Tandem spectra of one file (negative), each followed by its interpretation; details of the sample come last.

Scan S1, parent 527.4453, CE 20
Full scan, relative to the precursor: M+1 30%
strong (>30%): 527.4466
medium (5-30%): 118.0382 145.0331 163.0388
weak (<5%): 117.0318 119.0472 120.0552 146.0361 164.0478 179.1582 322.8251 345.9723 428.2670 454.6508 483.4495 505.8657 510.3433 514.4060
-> The ion is C35H59O3-. A better scan would help confirm this. RT = 356 s

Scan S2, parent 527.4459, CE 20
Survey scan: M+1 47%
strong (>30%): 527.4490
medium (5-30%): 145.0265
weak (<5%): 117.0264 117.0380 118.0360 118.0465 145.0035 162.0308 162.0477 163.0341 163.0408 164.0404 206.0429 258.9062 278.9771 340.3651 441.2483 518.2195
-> The ion is C35H59O3-. A better scan would help confirm this. RT = 356 s

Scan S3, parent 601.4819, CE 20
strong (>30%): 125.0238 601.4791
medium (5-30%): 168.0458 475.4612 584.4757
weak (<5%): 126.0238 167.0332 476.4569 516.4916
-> C38H65O5-; most likely C38H66O5 as [M-H]-. No structure assigned. Estimated probability 0.81. RT = 357 s.
Fragment ions: 601.4791 C38H65O5- (precursor) | 125.0238 C6H5O3-
Possible structures for C38H66O5 [M-H]- (probability): CCCCCCCCCCCCCCCCCCCCCCCCCCCCCC1(O)CC(=O)c2c(O)cc(O)cc2O1 (in silico) 0.14 | CCCCCCCCCCCCCCCCCCCCCCCCCCCCCC(O)=CC(=O)c1c(O)cc(O)cc1O (in silico) 0.03 | none of these 0.83

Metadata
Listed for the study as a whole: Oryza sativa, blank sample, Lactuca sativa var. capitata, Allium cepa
Mass spectrometer: Waters Xevo G2 Q-Tof
Run details: tissue: pericarp; organism: Ananas comosus
Data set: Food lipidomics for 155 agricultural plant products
